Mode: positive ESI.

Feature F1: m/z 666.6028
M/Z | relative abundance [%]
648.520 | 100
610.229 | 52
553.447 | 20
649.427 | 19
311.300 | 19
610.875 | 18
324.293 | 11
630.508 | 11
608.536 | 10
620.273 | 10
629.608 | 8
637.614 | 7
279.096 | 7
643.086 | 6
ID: Tentative composition C41H80NO5+. Much of the strong signal is not assigned to this ion. RT 97.7 min. CE 35.

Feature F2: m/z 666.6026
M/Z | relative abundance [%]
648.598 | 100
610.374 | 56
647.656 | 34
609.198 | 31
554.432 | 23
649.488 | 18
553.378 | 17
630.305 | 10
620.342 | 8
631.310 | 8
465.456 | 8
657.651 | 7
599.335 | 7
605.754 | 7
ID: Tentative composition C41H80NO5+. Much of the strong signal is not assigned to this ion. RT 97.7 min. CE 35.

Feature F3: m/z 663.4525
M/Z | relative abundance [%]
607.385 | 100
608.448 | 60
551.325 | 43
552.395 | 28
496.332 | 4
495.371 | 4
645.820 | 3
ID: Tentative composition C42H64O4P+. This spectrum alone may not be enough to confirm it. RT 97.8 min. CE 35.

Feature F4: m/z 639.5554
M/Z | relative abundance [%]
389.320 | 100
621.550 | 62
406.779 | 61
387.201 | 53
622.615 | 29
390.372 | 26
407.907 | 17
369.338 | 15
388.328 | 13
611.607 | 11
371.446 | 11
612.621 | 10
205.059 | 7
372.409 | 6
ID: Tentative composition C39H75O6+. Much of the strong signal is not assigned to this ion. RT 97.9 min. CE 35.

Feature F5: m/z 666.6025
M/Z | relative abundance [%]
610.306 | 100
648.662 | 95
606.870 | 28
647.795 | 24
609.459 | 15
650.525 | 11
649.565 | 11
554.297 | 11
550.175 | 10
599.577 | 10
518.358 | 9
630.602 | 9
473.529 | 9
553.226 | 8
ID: Tentative composition C41H80NO5+. A better scan would help confirm this. Much of the strong signal is not assigned to this ion. RT 98.1 min. CE 35.

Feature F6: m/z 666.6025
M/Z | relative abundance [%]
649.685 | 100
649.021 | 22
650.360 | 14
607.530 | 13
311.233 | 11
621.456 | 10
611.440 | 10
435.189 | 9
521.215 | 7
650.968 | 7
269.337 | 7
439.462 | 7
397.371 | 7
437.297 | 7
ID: Tentative composition C41H80NO5+. A better scan would help confirm this. Much of the strong signal is not assigned to this ion. RT 98.1 min. CE 35.

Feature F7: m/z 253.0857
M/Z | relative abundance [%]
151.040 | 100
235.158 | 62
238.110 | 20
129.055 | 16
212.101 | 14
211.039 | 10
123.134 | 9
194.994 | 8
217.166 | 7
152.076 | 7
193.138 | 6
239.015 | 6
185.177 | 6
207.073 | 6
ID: Tentative composition C16H13O3+. The spectrum may be mixed. RT 98.1 min. CE 35.

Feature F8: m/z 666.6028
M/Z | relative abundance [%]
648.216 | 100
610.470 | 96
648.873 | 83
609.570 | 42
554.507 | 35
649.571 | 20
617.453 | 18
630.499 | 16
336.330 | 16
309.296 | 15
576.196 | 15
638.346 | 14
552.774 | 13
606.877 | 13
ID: Tentative composition C41H80NO5+. Much of the strong signal is not assigned to this ion. RT 98.1 min. CE 35.

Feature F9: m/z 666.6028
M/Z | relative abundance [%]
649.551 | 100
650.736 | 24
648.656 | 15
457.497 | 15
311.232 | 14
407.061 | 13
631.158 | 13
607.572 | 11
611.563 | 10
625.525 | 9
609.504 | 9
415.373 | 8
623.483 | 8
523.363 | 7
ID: Tentative composition C41H80NO5+. A better scan would help confirm this. Much of the strong signal is not assigned to this ion. RT 98.1 min. CE 35.

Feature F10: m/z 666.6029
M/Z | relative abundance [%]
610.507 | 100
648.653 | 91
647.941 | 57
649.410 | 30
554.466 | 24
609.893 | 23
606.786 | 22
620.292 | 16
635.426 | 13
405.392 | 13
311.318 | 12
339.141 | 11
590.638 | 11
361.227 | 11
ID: Tentative composition C41H80NO5+. A better scan would help confirm this. Much of the strong signal is not assigned to this ion. RT 98.2 min. CE 35.

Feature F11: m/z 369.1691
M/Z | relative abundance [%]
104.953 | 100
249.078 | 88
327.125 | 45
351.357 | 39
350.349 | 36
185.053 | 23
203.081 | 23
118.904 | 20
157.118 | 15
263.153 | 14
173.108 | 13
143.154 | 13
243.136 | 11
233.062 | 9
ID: Fragments with one fitting formula: 173.108 C11H13N2+, 143.154 C8H19N2+. RT 98.4 min. CE 35.

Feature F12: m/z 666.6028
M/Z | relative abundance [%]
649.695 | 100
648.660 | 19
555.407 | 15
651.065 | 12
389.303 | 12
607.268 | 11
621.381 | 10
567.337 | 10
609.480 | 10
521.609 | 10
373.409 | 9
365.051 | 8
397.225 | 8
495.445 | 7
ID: Tentative composition C41H80NO5+. A better scan would help confirm this. Much of the strong signal is not assigned to this ion. RT 98.5 min. CE 35.

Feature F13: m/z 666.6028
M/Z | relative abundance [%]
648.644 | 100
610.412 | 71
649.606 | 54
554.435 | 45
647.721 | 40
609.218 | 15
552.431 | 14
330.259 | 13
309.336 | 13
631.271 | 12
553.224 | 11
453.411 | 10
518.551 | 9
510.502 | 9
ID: Tentative composition C41H80NO5+. A better scan would help confirm this. Much of the strong signal is not assigned to this ion. RT 98.5 min. CE 35.

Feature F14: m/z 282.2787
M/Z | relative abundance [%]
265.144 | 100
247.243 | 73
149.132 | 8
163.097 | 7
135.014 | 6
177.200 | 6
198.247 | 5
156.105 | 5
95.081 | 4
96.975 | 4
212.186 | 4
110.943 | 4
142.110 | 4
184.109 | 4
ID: Tentative composition C18H36NO+. Much of the strong signal is not assigned to this ion. RT 98.5 min. CE 35.

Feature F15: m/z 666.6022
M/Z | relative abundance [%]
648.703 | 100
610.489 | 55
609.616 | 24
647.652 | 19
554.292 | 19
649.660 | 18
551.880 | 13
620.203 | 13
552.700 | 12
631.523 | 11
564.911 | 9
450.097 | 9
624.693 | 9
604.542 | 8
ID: Tentative composition C41H80NO5+. A better scan would help confirm this. Much of the strong signal is not assigned to this ion. RT 98.5 min. CE 35.

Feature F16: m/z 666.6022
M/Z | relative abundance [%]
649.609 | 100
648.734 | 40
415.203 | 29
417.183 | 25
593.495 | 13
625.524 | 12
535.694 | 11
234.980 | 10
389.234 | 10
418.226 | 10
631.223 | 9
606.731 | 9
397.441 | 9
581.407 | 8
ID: Tentative composition C41H80NO5+. A better scan would help confirm this. Much of the strong signal is not assigned to this ion. RT 98.5 min. CE 35.

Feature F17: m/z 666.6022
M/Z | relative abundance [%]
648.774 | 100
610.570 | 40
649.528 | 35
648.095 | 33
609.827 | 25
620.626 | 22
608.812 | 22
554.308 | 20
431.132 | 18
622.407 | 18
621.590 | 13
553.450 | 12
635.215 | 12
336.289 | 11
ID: Tentative composition C41H80NO5+. A better scan would help confirm this. Much of the strong signal is not assigned to this ion. RT 98.6 min. CE 35.

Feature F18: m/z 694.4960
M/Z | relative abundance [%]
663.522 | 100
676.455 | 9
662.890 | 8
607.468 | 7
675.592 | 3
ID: Ranked ion formulas (unconfirmed): C36H74NO7P2+ (51% of fragment height). RT 98.7 min. CE 35.

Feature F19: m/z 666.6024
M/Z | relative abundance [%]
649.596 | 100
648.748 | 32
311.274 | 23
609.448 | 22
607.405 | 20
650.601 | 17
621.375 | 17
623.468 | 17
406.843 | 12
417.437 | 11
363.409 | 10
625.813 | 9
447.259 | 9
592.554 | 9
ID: Tentative composition C41H80NO5+. A better scan would help confirm this. Much of the strong signal is not assigned to this ion. RT 98.9 min. CE 35.

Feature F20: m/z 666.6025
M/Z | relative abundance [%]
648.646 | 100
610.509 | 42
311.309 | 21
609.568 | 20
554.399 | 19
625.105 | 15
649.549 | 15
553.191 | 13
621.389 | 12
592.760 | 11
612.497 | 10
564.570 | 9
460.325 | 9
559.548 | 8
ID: Tentative composition C41H80NO5+. A better scan would help confirm this. Much of the strong signal is not assigned to this ion. RT 98.9 min. CE 35.

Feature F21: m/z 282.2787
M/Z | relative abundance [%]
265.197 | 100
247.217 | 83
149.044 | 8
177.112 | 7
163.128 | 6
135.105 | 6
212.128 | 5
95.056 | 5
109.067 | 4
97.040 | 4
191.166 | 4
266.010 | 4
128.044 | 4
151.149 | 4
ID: Tentative composition C18H36NO+. Much of the strong signal is not assigned to this ion. RT 98.9 min. CE 35.

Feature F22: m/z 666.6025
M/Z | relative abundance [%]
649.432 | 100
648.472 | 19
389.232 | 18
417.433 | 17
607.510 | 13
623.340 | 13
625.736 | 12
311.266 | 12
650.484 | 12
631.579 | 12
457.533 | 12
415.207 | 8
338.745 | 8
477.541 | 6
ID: Tentative composition C41H80NO5+. A better scan would help confirm this. Much of the strong signal is not assigned to this ion. RT 98.9 min. CE 35.

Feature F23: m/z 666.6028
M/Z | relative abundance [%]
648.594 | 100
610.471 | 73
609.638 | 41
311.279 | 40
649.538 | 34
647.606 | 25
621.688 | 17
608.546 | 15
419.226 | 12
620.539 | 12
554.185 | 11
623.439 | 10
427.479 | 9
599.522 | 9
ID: Tentative composition C41H80NO5+. Much of the strong signal is not assigned to this ion. RT 98.9 min. CE 35.

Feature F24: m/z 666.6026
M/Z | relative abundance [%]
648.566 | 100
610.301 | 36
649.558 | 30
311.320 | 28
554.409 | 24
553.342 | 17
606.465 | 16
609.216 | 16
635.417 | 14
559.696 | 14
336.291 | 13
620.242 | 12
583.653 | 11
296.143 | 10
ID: Tentative composition C41H80NO5+. RT 99.0 min. CE 35.

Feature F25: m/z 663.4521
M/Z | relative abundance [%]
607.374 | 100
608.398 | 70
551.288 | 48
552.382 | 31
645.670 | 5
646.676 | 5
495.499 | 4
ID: Tentative composition C42H64O4P+. A better scan would help confirm this. Much of the strong signal is not assigned to this ion. RT 99.0 min. CE 35.

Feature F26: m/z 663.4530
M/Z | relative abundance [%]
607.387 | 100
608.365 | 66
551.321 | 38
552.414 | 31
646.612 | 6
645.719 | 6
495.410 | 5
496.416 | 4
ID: Tentative composition C42H64O4P+. RT 99.1 min. CE 35.

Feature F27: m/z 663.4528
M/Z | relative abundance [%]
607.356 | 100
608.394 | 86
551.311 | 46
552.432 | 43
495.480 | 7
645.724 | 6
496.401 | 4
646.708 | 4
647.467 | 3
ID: Tentative composition C42H64O4P+. A better scan would help confirm this. Much of the strong signal is not assigned to this ion. RT 99.1 min. CE 35.

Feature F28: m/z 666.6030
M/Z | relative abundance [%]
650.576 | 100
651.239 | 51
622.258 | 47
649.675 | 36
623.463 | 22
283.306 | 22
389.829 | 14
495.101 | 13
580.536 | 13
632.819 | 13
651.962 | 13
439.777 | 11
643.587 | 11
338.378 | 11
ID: Tentative composition C41H80NO5+. A better scan would help confirm this. Much of the strong signal is not assigned to this ion. RT 99.1 min. CE 35.

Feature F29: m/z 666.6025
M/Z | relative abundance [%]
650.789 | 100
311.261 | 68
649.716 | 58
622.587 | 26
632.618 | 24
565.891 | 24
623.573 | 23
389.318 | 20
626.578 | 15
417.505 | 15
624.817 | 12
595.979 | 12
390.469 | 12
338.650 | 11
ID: Tentative composition C41H80NO5+. Much of the strong signal is not assigned to this ion. RT 99.2 min. CE 35.

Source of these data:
Mass spectrometer: LTQ-FT (Thermo Fisher Scientific)
Sample metadata: blank injection
Project: LC-MS analysis of parsley
Accession: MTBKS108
